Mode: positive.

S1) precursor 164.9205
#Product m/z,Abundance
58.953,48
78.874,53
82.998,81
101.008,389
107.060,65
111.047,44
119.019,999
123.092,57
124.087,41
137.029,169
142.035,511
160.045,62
No formula scored well. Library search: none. It comes off at 7.5 min.

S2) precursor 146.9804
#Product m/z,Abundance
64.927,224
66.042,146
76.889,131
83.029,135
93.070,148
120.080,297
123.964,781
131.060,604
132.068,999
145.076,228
No formula scored well. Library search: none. It comes off at 8.6 min.

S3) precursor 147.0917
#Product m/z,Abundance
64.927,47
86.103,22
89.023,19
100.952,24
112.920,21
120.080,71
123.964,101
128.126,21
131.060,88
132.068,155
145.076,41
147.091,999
[M+H]+ of C9H10N2; a weak lead is Dimethylbenzimidazole, Cc1cc2nc[nH]c2cc1C or something close to it. Class: Benzimidazoles. It comes off at 8.8 min.
Possible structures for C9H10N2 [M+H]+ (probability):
- 44% Dimethylbenzimidazole, Cc1cc2nc[nH]c2cc1C
- 56% other
Annotated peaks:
- m/z 120.080 C8H10N+
- m/z 131.060 C8H7N2+
- m/z 132.068 C8H8N2+•
- m/z 147.091 precursor

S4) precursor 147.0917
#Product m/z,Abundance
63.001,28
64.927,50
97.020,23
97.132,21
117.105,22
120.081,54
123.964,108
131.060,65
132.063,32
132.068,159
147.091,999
Tentatively Dimethylbenzimidazole, Cc1cc2nc[nH]c2cc1C (C9H10N2, [M+H]+). It comes off at 9.2 min.

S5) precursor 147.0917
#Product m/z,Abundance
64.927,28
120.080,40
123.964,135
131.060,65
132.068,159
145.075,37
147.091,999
Likely Dimethylbenzimidazole, Cc1cc2nc[nH]c2cc1C (C9H10N2, [M+H]+). Class: Benzimidazoles. It comes off at 9.8 min.
Possible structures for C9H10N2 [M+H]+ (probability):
- 72% Dimethylbenzimidazole, Cc1cc2nc[nH]c2cc1C
- 28% other
Annotated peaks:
- m/z 120.080 C8H10N+
- m/z 131.060 C8H7N2+
- m/z 132.068 C8H8N2+•
- m/z 147.091 precursor

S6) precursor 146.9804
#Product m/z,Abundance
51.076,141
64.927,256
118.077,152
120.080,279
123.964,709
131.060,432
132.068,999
No formula scored well. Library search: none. It comes off at 9.9 min.

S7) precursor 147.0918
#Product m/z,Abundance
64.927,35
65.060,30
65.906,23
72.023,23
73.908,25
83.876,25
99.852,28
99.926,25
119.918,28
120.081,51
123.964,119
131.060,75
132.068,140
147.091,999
Best ion formula, uncertain: C9H11N2+. The call may need more than this one scan. It comes off at 10.8 min.

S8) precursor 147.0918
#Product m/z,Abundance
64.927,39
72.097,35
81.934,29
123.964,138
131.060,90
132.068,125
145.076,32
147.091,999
Likely Dimethylbenzimidazole, Cc1cc2nc[nH]c2cc1C (C9H10N2, [M+H]+). It comes off at 11.3 min.

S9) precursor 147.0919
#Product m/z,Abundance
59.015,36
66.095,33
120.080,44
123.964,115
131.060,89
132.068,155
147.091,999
[M+H]+ of C9H10N2; a weak lead is Dimethylbenzimidazole, Cc1cc2nc[nH]c2cc1C or something close to it. It comes off at 13.2 min.
Possible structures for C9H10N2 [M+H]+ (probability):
- 44% Dimethylbenzimidazole, Cc1cc2nc[nH]c2cc1C
- 56% other
Annotated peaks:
- m/z 120.080 C8H10N+
- m/z 131.060 C8H7N2+
- m/z 132.068 C8H8N2+•
- m/z 147.091 precursor

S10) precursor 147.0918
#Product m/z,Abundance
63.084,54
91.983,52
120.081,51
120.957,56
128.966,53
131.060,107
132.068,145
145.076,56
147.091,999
Likely Dimethylbenzimidazole, Cc1cc2nc[nH]c2cc1C (C9H10N2, [M+H]+). It comes off at 15.1 min.
Possible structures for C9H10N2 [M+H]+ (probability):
- 72% Dimethylbenzimidazole, Cc1cc2nc[nH]c2cc1C
- 28% other
Annotated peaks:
- m/z 120.081 C8H10N+
- m/z 131.060 C8H7N2+
- m/z 132.068 C8H8N2+•
- m/z 147.091 precursor

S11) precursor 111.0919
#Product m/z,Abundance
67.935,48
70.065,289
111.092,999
The ion is C6H11N2+. This scan alone may not settle the call. It comes off at 15.7 min.
Annotated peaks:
- m/z 70.065 C4H8N+
- m/z 111.092 precursor

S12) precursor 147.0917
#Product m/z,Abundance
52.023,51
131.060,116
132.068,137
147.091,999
Tentatively Dimethylbenzimidazole, Cc1cc2nc[nH]c2cc1C (C9H10N2, [M+H]+). It comes off at 15.8 min.
Possible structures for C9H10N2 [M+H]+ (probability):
- 63% Dimethylbenzimidazole, Cc1cc2nc[nH]c2cc1C
- 5% 4-(dimethylamino)benzonitrile, CN(C)c1ccc(C#N)cc1
- 32% other
Annotated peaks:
- m/z 131.060 C8H7N2+
- m/z 132.068 C8H8N2+•
- m/z 147.091 precursor

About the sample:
Acquired on: Thermo Fusion
Method: positive ion mode
Material: metabolite standards
Run type: standard
Title: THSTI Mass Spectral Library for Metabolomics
